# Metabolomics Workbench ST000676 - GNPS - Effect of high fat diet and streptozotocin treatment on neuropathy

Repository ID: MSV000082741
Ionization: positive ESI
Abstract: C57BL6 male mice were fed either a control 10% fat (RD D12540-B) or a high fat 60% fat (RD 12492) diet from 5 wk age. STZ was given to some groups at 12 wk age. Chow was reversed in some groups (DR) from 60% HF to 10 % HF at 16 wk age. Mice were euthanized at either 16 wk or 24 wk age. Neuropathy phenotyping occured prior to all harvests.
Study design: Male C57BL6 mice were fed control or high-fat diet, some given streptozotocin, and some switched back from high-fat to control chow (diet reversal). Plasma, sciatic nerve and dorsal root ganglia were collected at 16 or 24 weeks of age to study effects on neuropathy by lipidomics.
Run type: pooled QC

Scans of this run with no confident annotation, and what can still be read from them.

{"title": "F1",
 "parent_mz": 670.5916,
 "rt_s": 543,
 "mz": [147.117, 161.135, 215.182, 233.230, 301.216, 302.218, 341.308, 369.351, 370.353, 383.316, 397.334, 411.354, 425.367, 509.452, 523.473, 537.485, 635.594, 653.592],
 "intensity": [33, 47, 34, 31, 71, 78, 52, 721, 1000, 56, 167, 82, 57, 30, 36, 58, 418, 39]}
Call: Tentative composition C42H81KNO2+. Another ion of the same compound would help confirm this.

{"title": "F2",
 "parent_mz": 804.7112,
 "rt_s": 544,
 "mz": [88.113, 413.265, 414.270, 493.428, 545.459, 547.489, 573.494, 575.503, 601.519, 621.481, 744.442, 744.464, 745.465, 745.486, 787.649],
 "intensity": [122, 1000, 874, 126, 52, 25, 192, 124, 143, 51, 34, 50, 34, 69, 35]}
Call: Tentative composition C50H94NO6+.

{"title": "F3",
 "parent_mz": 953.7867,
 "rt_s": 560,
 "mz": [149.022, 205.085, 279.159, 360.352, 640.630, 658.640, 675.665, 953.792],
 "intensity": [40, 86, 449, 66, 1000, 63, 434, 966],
 "label": ["", "", "C16H23O4+", "", "C43H80N2O+•", "", "C45H87O3+", "precursor"]}
Call: Tentative composition C59H105N2O7+. Another ion of the same compound would help confirm this.

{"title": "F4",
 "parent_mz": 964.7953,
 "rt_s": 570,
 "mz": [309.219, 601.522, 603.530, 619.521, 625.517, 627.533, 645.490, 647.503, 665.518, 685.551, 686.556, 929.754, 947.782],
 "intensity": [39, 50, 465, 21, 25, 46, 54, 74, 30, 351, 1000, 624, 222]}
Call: Tentative composition C59H107NNaO7+. Another ion of the same compound would help confirm this.

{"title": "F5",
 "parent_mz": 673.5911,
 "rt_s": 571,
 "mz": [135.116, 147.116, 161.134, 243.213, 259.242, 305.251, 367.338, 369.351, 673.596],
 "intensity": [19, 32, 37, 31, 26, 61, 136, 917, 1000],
 "label": ["", "", "", "", "", "", "C27H43+", "C27H45+", "precursor"]}
Call: Likely the lipid CE 20:4 (C47H76O2, [M+H]+). This scan alone may not settle the call.

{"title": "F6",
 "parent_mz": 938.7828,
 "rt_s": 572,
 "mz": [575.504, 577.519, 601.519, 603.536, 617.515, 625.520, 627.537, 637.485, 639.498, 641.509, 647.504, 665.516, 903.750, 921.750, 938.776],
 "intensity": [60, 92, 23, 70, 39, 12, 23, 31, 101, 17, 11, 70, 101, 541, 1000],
 "label": ["C37H67O4+", "C37H69O4+", "C39H69O4+", "C39H71O4+", "C39H69O5+", "", "C41H71O4+", "C41H65O5+", "C41H67O5+", "", "", "C43H69O5+", "", "C59H101O7+ loss of NH3", "precursor"]}
Call: Ion C59H104NO7+, likely [M+NH4]+ of C59H100O7; structure open. Likely class: Glycerolipids.

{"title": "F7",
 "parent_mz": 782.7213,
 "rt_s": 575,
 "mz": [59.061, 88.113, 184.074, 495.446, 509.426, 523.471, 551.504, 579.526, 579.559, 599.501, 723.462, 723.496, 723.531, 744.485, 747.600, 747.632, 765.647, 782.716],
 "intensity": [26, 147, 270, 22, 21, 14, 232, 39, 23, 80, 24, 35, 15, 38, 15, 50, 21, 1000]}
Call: By mass alone: 88.113 C5H14N+, 59.061 C2H7N2+.

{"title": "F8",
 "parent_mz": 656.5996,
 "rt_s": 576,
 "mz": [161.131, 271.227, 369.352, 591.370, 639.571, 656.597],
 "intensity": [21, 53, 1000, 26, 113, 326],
 "label": ["", "C16H31O3+", "C27H45+", "", "C43H75O3+ loss of NH3", "precursor"]}
Call: Ion C43H78NO3+, likely [M+NH4]+ of C43H74O3; structure open. Likely class: Steroids and steroid derivatives.

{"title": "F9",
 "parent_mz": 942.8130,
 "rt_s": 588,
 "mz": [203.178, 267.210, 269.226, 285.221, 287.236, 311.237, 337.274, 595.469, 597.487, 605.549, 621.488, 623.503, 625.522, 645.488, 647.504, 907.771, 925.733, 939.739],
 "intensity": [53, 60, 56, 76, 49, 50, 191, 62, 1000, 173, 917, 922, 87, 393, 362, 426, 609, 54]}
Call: Ion formula C57H109NNaO7+; adduct and structure open. Another ion of the same compound would help confirm this.

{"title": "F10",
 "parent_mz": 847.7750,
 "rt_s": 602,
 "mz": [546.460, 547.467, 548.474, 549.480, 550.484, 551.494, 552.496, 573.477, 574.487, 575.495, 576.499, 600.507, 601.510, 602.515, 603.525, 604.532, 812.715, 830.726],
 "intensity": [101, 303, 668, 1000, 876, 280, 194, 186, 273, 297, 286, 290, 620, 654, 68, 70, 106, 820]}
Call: Tentative composition C54H103O6+. Another ion of the same compound would help confirm this.

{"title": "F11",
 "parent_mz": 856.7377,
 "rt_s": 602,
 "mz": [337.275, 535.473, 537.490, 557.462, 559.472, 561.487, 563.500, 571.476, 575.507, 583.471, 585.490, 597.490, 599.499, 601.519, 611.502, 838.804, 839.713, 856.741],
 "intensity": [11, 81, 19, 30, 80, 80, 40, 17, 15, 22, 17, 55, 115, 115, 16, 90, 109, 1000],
 "label": ["C21H37O3+", "C34H63O4+", "C34H65O4+", "", "C36H63O4+", "C36H65O4+", "", "", "C37H67O4+", "C38H63O4+", "C38H65O4+", "C39H65O4+", "", "C39H69O4+", "C40H67O4+", "", "C54H95O6+ loss of NH3", "precursor"]}
Call: Ion formula C54H98NO6+; adduct and structure open. Likely class: Glycerolipids.

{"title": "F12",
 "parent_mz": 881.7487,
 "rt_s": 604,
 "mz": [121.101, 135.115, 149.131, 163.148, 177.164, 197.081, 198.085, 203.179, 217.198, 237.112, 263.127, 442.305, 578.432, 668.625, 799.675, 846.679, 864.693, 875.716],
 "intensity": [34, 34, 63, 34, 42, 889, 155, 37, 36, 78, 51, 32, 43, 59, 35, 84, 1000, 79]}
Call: Tentative composition C56H98NO6+. What was isolated is the M+1 isotope of that ion.

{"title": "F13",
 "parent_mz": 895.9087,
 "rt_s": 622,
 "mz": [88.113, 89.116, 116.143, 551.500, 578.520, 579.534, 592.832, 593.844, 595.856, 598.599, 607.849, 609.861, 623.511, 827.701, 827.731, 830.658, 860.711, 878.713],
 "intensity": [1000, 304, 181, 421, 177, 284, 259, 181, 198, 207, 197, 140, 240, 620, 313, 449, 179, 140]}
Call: By mass alone: 116.143 C7H18N+, 88.113 C5H14N+.

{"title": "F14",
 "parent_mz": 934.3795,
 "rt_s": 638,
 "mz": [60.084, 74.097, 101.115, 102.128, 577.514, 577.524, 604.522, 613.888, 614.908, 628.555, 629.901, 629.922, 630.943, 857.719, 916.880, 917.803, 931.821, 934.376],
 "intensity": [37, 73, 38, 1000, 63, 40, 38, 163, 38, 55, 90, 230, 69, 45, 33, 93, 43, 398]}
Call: By mass alone: 102.128 C6H16N+, 74.097 C4H12N+.

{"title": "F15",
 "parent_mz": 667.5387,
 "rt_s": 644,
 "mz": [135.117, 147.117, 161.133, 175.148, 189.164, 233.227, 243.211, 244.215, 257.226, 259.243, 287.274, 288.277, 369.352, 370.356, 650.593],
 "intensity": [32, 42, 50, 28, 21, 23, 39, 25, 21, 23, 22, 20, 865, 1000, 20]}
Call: Ranked ion formulas (unconfirmed): C35H76N2O7P+ (score 0.25, explains 97%).
